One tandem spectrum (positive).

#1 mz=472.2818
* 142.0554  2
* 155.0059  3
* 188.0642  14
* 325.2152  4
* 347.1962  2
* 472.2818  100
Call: The ion is C29H39NNaO3+. This ion alone may not settle the call. Retention 463 s.

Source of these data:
Sample origin: Kyphosus vaigiensis
MS platform: maXis
Preparation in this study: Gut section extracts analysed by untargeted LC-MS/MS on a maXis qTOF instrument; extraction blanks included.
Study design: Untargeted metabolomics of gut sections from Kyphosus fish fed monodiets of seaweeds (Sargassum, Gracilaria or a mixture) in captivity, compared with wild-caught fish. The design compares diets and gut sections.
Treatment: Gracilaria diet
Material: gut (foregut or midgut)
Setting: farmed
Project: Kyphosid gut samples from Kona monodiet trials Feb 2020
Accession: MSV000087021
